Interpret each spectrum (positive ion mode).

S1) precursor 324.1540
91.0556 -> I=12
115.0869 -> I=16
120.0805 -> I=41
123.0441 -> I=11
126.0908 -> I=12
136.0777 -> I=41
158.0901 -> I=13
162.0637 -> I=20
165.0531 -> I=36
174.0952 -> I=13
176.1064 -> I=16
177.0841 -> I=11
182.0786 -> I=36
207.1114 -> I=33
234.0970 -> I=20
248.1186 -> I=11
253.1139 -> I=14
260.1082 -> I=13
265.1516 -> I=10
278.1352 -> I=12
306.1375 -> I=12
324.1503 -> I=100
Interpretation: Low-mass fragments fit 120.0805 C8H10N+, 115.0869 C5H11N2O+. Often a marker: 120.0805 (phenylalanine immonium); isomers are possible. Retention time: 114 s.

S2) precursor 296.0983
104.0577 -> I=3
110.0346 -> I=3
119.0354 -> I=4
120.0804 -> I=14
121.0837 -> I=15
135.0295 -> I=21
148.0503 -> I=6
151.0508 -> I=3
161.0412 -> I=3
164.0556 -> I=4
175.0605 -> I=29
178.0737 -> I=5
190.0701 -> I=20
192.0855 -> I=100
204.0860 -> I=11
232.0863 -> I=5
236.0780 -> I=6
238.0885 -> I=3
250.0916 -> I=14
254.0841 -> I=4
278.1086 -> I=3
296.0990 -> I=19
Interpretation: C11H14N5O5+; most likely C11H13N5O5 as [M+H]+. No structure assigned. Retention time: 115 s.

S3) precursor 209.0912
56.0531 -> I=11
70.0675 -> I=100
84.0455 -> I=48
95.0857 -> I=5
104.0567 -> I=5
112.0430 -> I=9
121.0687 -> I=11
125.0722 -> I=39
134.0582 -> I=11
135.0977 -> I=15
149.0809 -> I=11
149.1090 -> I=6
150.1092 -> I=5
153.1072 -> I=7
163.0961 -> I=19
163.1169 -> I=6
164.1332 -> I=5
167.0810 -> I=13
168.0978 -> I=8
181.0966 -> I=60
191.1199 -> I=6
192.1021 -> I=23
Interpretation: C10H13N2O3+; most likely C10H12N2O3 as [M+H]+. No structure assigned. Retention time: 117 s.

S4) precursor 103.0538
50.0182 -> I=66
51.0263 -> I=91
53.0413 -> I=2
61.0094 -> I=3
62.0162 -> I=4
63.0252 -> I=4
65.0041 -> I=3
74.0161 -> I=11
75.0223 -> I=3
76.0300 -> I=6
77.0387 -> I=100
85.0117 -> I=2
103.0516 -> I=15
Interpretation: Composition C8H7+; not identified further. May be an in-source fragment. Some main peaks are unassigned, so the spectrum may be mixed. Retention time: 117 s.

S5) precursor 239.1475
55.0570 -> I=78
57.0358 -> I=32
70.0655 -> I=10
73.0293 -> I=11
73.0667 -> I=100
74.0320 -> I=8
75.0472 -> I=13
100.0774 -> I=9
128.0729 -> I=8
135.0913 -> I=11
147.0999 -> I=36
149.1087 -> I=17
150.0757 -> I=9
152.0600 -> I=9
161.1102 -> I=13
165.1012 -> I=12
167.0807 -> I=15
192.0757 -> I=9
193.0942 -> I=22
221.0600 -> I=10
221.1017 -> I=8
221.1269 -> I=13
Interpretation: Low-mass fragments fit 70.0655 C4H8N+. Retention time: 113 s.

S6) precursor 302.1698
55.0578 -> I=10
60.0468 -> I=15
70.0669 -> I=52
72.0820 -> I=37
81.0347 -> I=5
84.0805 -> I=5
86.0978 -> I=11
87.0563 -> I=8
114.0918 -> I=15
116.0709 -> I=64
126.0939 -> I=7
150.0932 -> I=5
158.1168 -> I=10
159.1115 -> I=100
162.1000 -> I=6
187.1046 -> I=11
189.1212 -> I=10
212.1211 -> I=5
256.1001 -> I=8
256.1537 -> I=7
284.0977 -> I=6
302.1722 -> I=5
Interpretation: Ion formula probably C13H24N3O5+. This scan alone may not settle the call. Retention time: 115 s.

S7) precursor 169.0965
68.0498 -> I=5 [C4H6N+]
70.0657 -> I=100 [C4H8N+]
72.0439 -> I=19 [C3H6NO+]
96.0787 -> I=8
98.0580 -> I=19
141.1001 -> I=4
152.0742 -> I=4
169.0951 -> I=27
Interpretation: [M+H]+ of C8H12N2O2; a weak lead is Cyclo(-Ala-Pro), CC1N=C(O)C2CCCN2C1=O or something close to it. Likely class: Carboxylic acids and derivatives. Retention time: 113 s.
Structure candidates for C8H12N2O2 [M+H]+, most likely first: Cyclo(-Ala-Pro), CC1N=C(O)C2CCCN2C1=O (41%); something else (59%)

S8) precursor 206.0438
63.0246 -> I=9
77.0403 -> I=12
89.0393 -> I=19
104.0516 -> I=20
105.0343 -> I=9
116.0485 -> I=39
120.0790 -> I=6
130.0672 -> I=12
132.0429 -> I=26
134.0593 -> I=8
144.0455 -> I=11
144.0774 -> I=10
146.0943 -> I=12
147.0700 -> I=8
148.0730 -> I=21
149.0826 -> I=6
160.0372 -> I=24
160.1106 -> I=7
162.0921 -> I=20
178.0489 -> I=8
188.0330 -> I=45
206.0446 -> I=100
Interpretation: Composition C10H8NO4+; not identified further. Retention time: 112 s.

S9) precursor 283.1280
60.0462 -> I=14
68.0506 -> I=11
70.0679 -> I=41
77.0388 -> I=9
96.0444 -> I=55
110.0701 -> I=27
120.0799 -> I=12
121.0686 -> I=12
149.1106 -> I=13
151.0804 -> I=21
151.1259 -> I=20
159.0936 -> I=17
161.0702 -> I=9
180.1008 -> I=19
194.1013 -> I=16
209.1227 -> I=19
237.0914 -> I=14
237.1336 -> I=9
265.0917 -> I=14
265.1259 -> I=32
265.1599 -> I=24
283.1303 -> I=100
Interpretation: Low-mass fragments fit 77.0388 C6H5+, 68.0506 C4H6N+. Retention time: 114 s.

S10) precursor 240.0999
77.0401 -> I=5
91.0554 -> I=22 [C7H7+]
115.0549 -> I=7 [C9H7+]
119.0497 -> I=12 [C8H7O+]
127.0538 -> I=5 [C10H7+]
128.0619 -> I=12 [C10H8+•]
129.0700 -> I=5 [C10H9+]
139.0541 -> I=4 [C11H7+]
141.0696 -> I=7 [C11H9+]
148.0746 -> I=5 [C9H10NO+]
152.0602 -> I=4
157.0649 -> I=14 [C11H9O+]
165.0700 -> I=5 [C13H9+]
166.0656 -> I=5 [C12H8N+]
167.0732 -> I=9 [C12H9N+•]
168.0818 -> I=7 [C12H10N+]
194.0810 -> I=4
194.0971 -> I=6 [C14H12N+]
196.1120 -> I=13 [C14H14N+]
212.0697 -> I=6 [C13H10NO2+]
212.1072 -> I=12 [C14H14NO+]
240.1019 -> I=100 [precursor]
Interpretation: Ion formula probably C15H14NO2+. This spectrum alone may not be enough to confirm it. Retention time: 114 s.

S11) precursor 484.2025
70.0651 -> I=19 [C4H8N+]
84.0442 -> I=29 [C4H6NO+]
102.0529 -> I=16
116.0696 -> I=62
120.0783 -> I=21
129.0651 -> I=34 [C5H9N2O2+]
166.0892 -> I=15
167.0850 -> I=20 [C13H11+]
212.1033 -> I=29 [C9H14N3O3+]
227.1032 -> I=93 [C10H15N2O4+]
228.1121 -> I=20 [C13H14N3O+]
240.0994 -> I=100
241.0788 -> I=34 [C5H13N4O7+]
258.0782 -> I=29 [C15H8N5+]
258.1027 -> I=16 [C17H12N3+]
258.1439 -> I=28 [C11H20N3O4+]
341.1328 -> I=17
352.1039 -> I=18
369.1428 -> I=45
403.1582 -> I=34 [C16H25N3O9+•]
448.1790 -> I=23
466.1844 -> I=18
Interpretation: Ion formula probably C20H30N5O9+. This scan alone may not settle the call. Retention time: 116 s.

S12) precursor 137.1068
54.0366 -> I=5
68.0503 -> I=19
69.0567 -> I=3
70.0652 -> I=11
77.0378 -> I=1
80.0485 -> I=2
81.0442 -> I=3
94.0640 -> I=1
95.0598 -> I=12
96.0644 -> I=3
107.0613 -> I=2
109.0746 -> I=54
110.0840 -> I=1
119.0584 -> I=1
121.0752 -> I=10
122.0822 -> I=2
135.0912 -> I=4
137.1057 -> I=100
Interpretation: Mass differences fit C3H6 to 95.0598. Low-mass fragments fit 135.0912 C8H11N2+, 81.0442 C4H5N2+, 70.0652 C4H8N+, 68.0503 C4H6N+. Often a marker: 70.0652 (proline immonium); isomers are possible. Retention time: 110 s.

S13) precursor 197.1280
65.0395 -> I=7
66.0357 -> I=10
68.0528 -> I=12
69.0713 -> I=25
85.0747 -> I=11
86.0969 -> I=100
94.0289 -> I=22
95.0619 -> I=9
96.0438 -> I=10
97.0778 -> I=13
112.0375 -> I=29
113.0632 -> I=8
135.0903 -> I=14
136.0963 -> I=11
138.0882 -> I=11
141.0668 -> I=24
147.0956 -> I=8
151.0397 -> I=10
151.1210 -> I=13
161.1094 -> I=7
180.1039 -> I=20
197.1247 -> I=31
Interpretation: Composition C10H17N2O2+; not identified further. This scan alone may not settle the call. Retention time: 111 s.

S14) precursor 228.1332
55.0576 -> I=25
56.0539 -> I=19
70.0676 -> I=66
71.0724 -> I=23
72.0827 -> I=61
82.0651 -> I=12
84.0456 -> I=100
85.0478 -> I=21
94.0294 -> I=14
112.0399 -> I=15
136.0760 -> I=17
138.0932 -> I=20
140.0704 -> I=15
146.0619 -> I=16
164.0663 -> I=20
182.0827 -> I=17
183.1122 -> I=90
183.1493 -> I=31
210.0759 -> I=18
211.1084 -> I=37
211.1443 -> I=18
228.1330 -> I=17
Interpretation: Ion formula probably C10H18N3O3+. This spectrum alone may not be enough to confirm it. Retention time: 112 s.

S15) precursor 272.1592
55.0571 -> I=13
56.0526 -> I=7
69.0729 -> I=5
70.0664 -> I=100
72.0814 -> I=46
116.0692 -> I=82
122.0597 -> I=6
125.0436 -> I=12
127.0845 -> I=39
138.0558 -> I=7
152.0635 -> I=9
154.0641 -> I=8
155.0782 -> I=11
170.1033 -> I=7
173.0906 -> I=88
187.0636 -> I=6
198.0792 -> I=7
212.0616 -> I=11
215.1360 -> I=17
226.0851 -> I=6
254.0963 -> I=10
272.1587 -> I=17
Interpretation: Ion formula probably C12H22N3O4+. This scan alone may not settle the call. Retention time: 113 s.

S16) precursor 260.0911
51.0257 -> I=6
65.0399 -> I=8
68.0522 -> I=7
69.0723 -> I=7
77.0400 -> I=54
86.0978 -> I=36
91.0545 -> I=35 [C7H7+]
95.0503 -> I=51 [C6H7O+]
96.0456 -> I=100 [C5H6NO+]
103.0557 -> I=8
119.0489 -> I=54 [C8H7O+]
123.0443 -> I=88 [C7H7O2+]
147.0443 -> I=39 [C9H7O2+]
157.1346 -> I=14
165.0520 -> I=22
170.0597 -> I=7 [C11H8NO+]
171.0658 -> I=6 [C8H11O4+]
200.1123 -> I=8
214.0847 -> I=6
214.1190 -> I=6
242.0674 -> I=5
260.0941 -> I=40 [precursor]
Interpretation: C14H14NO4+; most likely C14H14NO4 as [M]+. No structure assigned. Retention time: 113 s.
Structure candidates for C14H14NO4 [M]+, most likely first: O=C(O)C(Cc1ccc(O)cc1)[n+]1cccc(O)c1 (in silico) (22%); something else (78%)

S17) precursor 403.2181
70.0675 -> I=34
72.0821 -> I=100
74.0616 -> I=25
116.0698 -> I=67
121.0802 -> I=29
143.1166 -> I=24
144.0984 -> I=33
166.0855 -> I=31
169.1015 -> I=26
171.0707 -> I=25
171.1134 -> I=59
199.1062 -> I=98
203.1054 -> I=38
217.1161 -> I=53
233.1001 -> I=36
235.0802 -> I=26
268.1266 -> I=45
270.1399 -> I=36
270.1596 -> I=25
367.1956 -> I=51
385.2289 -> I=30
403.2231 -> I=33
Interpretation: Low-mass fragments fit 169.1015 C13H13+, 116.0698 C5H10NO2+. Retention time: 116 s.

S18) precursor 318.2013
55.0569 -> I=7
69.0713 -> I=11
72.0826 -> I=27
75.0565 -> I=11
84.0455 -> I=36 [C4H6NO+]
84.0803 -> I=9 [C5H10N+]
86.0975 -> I=100 [C5H12N+]
102.0541 -> I=23 [C4H8NO2+]
130.0496 -> I=13 [C5H8NO3+]
142.0870 -> I=10 [C7H12NO2+]
143.1173 -> I=91 [C7H15N2O+]
148.0594 -> I=24 [C5H10NO4+]
155.0811 -> I=11 [C7H11N2O2+]
171.1155 -> I=11
173.0920 -> I=30 [C7H13N2O3+]
183.1137 -> I=17 [C9H15N2O2+]
184.0759 -> I=5
185.1620 -> I=30
201.0868 -> I=14 [C8H13N2O4+]
213.1626 -> I=6
229.1172 -> I=13 [C10H17N2O4+]
318.2025 -> I=6 [precursor]
Interpretation: C14H28N3O5+; most likely C14H27N3O5 as [M+H]+. No structure assigned. Retention time: 110 s.
Structure candidates for C14H27N3O5 [M+H]+, most likely first: Leu-Val-Ser, CC(C)CC(N)C(=O)NC(C(=O)NC(CO)C(=O)O)C(C)C (13%); Ile-Val-Ser, CCC(C)C(N)C(=O)NC(C(=O)NC(CO)C(=O)O)C(C)C (7%); Leu-Ser-Val, CC(C)CC(N)C(=O)NC(CO)C(=O)NC(C(=O)O)C(C)C (7%); Val-Leu-Ser, CC(C)CC(NC(=O)C(N)C(C)C)C(=O)NC(CO)C(=O)O (5%); Val-Ile-Ser, CCC(C)C(NC(=O)C(N)C(C)C)C(=O)NC(CO)C(=O)O (4%); something else (64%)

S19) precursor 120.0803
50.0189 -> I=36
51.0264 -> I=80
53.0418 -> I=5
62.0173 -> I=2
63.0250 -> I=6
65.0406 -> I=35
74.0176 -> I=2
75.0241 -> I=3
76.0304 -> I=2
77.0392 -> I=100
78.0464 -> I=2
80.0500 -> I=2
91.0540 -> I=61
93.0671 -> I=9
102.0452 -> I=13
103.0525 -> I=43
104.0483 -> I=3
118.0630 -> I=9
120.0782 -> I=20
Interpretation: Composition C8H10N+; not identified further. Another ion of the same compound would help confirm this. Retention time: 116 s.

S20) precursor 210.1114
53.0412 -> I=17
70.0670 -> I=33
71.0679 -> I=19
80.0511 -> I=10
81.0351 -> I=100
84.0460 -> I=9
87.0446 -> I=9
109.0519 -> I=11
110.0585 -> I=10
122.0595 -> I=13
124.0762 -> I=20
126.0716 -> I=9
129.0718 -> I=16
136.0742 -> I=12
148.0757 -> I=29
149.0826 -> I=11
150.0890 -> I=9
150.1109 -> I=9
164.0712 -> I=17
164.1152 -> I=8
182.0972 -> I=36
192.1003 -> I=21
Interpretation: Mass differences fit C2H6O to 164.0712. Low-mass fragments fit 87.0446 C4H7O2+. Retention time: 115 s.

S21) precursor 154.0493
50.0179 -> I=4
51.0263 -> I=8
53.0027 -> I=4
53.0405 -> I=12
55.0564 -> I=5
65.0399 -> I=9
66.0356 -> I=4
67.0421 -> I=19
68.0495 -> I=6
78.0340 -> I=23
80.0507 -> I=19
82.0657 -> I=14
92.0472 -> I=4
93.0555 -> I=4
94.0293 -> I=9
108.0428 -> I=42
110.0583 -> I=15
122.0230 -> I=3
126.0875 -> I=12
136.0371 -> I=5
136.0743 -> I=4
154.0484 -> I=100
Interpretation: Mass differences fit C2H4O2 to 94.0293, C3H2O3 to 68.0495. Low-mass fragments fit 94.0293 C5H4NO+, 93.0555 C3H9O3+, 82.0657 C5H8N+, 78.0340 C5H4N+, 68.0495 C4H6N+. Retention time: 115 s.

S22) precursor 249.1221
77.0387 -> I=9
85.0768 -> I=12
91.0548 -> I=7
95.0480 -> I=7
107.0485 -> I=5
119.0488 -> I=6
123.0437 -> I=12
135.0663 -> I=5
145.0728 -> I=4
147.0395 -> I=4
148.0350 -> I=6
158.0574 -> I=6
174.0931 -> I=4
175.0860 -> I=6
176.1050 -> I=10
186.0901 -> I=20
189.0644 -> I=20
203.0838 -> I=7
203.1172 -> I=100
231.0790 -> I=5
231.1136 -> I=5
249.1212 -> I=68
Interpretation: Formula candidates: C13H17N2O3+ (51% of fragment height). The first would be C13H16N2O3 as [M+H]+. Assuming C13H17N2O3+: fragments: 231.1136 C13H15N2O2+, 203.1172 C12H15N2O+, 175.0860 C10H11N2O+, 123.0437 C7H7O2+, 119.0488 C8H7O+, 107.0485 C7H7O+, 91.0548 C7H7+, 85.0768 C4H9N2+, 77.0387 C6H5+. Mass differences fit CH2O2 to 203.1172. Retention time: 113 s.

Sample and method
Source given for the study: vinegar
Instrument: Agilent 5977B,  TripleTOF5600
Material: commercial vinegar
Project: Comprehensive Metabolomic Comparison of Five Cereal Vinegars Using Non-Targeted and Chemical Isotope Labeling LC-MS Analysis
Tags: GC-MS, LC-MS
